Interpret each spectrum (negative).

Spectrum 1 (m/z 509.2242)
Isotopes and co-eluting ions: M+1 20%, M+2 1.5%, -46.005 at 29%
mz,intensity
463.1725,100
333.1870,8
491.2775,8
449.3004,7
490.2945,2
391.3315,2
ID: Best ion formula, uncertain: C22H37O13-. A better scan would help confirm this. Some main peaks are unassigned, so the spectrum may be mixed. RT = 2443 s Energy setting: 35.

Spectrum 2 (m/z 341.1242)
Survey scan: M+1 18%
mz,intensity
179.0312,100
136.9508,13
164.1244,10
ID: Ion formula C16H21O8-; adduct and structure open. Some main peaks are unassigned, so the spectrum may be mixed. RT = 2445 s Energy setting: 35.

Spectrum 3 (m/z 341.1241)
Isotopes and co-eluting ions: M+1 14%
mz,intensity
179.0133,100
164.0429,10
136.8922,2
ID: Best ion formula, uncertain: C16H21O8-. A better scan would help confirm this. RT = 2448 s Energy setting: 35.

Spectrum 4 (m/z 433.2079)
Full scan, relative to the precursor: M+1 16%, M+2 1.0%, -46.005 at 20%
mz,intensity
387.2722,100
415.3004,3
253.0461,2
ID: Ion formula C20H33O10-; adduct and structure open. A better scan would help confirm this. Some main peaks are unassigned, so the spectrum may be mixed. RT = 2450 s Energy setting: 35.

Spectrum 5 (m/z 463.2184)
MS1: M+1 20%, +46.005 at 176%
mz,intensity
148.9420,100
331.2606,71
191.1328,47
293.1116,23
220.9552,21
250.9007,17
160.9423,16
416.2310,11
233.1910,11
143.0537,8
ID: Best ion formula, uncertain: C21H35O11-. A better scan would help confirm this. Some main peaks are unassigned, so the spectrum may be mixed. RT = 2451 s Energy setting: 35.

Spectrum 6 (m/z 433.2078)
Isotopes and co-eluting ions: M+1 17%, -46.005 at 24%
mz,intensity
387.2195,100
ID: Ion formula C20H33O10-; adduct and structure open. A better scan would help confirm this. Some main peaks are unassigned, so the spectrum may be mixed. RT = 2451 s Energy setting: 35.

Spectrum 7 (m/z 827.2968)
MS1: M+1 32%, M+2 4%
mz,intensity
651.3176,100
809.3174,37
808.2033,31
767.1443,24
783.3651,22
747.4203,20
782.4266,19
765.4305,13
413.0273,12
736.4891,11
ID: Best ion formula, uncertain: C38H51O20-. Some main peaks are unassigned, so the spectrum may be mixed. RT = 2466 s Energy setting: 35.

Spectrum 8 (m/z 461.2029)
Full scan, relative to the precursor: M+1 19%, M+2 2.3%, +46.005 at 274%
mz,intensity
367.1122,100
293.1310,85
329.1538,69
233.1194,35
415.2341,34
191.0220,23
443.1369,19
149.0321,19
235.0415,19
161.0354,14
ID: Best ion formula, uncertain: C21H33O11-. A better scan would help confirm this. Some main peaks are unassigned, so the spectrum may be mixed. RT = 2470 s Energy setting: 35.

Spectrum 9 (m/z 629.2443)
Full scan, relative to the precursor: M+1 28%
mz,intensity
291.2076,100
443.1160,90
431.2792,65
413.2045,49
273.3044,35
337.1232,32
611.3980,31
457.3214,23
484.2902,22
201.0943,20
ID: Best ion formula, uncertain: C29H41O15-. A better scan would help confirm this. Some main peaks are unassigned, so the spectrum may be mixed. RT = 2472 s Energy setting: 35.

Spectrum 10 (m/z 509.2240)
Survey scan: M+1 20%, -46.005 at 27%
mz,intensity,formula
463.2195,100,C21H35O11- (loss of CH2O2)
491.2004,4,
333.2397,4,
448.4200,4,
449.4441,3,
490.2919,2,
ID: Best ion formula, uncertain: C22H37O13-. RT = 2473 s Energy setting: 35.

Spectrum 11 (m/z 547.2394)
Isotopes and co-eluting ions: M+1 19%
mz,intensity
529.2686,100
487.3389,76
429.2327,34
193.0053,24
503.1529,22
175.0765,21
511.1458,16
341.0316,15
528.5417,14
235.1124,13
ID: Best ion formula, uncertain: C25H39O13-. A better scan would help confirm this. Some main peaks are unassigned, so the spectrum may be mixed. RT = 2486 s Energy setting: 35.

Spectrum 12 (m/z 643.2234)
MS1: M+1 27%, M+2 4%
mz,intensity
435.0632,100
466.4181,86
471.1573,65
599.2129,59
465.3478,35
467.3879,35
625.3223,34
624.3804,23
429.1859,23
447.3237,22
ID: Best ion formula, uncertain: C29H39O16-. A better scan would help confirm this. Some main peaks are unassigned, so the spectrum may be mixed. RT = 2489 s Energy setting: 35.

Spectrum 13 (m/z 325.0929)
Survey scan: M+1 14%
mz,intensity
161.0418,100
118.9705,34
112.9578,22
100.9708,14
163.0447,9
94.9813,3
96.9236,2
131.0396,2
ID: Best ion formula, uncertain: C15H17O8-. A better scan would help confirm this. Some main peaks are unassigned, so the spectrum may be mixed. RT = 2499 s Energy setting: 35.

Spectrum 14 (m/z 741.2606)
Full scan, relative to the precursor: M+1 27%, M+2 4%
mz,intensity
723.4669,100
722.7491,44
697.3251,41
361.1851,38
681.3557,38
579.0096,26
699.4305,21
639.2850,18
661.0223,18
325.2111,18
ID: Best ion formula, uncertain: C34H45O18-. A better scan would help confirm this. Some main peaks are unassigned, so the spectrum may be mixed. RT = 2502 s Energy setting: 35.

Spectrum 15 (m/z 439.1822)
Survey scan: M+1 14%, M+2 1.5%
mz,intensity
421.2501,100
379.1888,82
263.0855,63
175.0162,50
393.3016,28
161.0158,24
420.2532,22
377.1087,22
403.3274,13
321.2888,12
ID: Best ion formula, uncertain: C18H31O12-. A better scan would help confirm this. Some main peaks are unassigned, so the spectrum may be mixed. RT = 2506 s Energy setting: 35.

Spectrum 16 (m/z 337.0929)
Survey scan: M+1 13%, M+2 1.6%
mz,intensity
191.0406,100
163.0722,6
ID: Best ion formula, uncertain: C16H17O8-. A better scan would help confirm this. Some main peaks are unassigned, so the spectrum may be mixed. RT = 2511 s Energy setting: 35.

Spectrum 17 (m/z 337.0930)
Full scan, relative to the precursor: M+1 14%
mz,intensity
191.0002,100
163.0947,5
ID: Best ion formula, uncertain: C16H17O8-. A better scan would help confirm this. RT = 2514 s Energy setting: 35.

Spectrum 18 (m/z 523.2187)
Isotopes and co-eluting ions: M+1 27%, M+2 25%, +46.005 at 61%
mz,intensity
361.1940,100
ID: Best ion formula, uncertain: C26H35O11-. A better scan would help confirm this. Some main peaks are unassigned, so the spectrum may be mixed. RT = 2515 s Energy setting: 35.

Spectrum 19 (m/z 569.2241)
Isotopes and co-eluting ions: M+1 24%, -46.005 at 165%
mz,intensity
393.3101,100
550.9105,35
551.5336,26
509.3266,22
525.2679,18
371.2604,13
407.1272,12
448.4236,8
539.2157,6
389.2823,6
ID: Best ion formula, uncertain: C27H37O13-. Another ion of the same compound would help confirm this. Some main peaks are unassigned, so the spectrum may be mixed. RT = 2517 s Energy setting: 35.

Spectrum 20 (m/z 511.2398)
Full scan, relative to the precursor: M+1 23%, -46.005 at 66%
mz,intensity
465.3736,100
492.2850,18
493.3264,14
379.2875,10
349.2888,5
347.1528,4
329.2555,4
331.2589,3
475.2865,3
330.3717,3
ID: Best ion formula, uncertain: C22H39O13-. A better scan would help confirm this. Some main peaks are unassigned, so the spectrum may be mixed. RT = 2521 s Energy setting: 35.

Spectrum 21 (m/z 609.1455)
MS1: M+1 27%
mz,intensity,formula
285.0610,100,C12H13O8-
284.2170,22,
327.0947,14,C11H19O11-
271.0321,14,
257.1616,7,
255.1179,6,C20H15-
447.1815,6,
357.1938,3,
229.0654,3,
283.2308,2,
ID: Best ion formula, uncertain: C27H29O16-. RT = 2524 s Energy setting: 35.

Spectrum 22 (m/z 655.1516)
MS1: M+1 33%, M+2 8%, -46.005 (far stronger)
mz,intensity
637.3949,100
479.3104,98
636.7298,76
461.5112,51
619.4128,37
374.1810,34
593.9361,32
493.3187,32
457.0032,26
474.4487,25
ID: Best ion formula, uncertain: C28H31O18-. Some main peaks are unassigned, so the spectrum may be mixed. RT = 2530 s Energy setting: 35.

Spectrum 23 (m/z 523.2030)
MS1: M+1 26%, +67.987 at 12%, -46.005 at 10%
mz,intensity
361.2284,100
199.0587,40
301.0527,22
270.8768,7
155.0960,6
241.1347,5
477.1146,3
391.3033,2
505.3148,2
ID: Best ion formula, uncertain: C22H35O14-. Another ion of the same compound would help confirm this. Some main peaks are unassigned, so the spectrum may be mixed. RT = 2542 s Energy setting: 35.

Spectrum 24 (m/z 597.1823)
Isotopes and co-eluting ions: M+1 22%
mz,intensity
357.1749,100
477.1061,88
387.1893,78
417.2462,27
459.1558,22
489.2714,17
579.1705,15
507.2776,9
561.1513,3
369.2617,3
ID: Best ion formula, uncertain: C27H33O15-. A better scan would help confirm this. RT = 2545 s Energy setting: 35.

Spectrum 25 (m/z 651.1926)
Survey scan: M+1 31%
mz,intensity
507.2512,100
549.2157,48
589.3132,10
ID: Best ion formula, uncertain: C30H35O16-. A better scan would help confirm this. Some main peaks are unassigned, so the spectrum may be mixed. RT = 2547 s Energy setting: 35.

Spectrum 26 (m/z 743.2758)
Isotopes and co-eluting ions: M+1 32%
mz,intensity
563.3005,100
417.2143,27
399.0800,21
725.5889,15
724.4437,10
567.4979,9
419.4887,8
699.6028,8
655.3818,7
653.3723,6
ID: Best ion formula, uncertain: C34H47O18-. A better scan would help confirm this. Some main peaks are unassigned, so the spectrum may be mixed. RT = 2549 s Energy setting: 35.

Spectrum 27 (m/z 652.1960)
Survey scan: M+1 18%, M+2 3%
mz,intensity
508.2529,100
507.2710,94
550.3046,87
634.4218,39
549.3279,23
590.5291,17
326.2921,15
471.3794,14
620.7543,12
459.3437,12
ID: Best ion formula, uncertain: C30H35O16-. The selected precursor is its M+1 isotope peak. RT = 2552 s Energy setting: 35.

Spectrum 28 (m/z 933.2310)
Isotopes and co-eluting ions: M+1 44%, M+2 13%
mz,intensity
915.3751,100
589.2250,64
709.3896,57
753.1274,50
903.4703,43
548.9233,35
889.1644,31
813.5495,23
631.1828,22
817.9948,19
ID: Best ion formula, uncertain: C42H45O24-. A better scan would help confirm this. Some main peaks are unassigned, so the spectrum may be mixed. RT = 2565 s Energy setting: 35.

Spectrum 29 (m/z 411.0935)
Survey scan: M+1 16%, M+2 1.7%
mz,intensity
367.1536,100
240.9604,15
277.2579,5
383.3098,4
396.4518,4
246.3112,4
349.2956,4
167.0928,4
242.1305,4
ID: Best ion formula, uncertain: C18H19O11-. Some main peaks are unassigned, so the spectrum may be mixed. RT = 2573 s Energy setting: 35.

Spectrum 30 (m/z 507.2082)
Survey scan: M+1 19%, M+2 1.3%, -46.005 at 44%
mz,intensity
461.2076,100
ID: Ion formula C22H35O13-; adduct and structure open. A better scan would help confirm this. RT = 2578 s Energy setting: 35.

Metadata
Listed for the study as a whole: Petroselinum crispum, blank sample
MS platform: LTQ-FT (Thermo Fisher Scientific)
Sample: treatment: greenhouse grown; tissue: shoot; organism: Petroselinum crispum; cultivar: Paramount
Project: LC-MS analysis of parsley
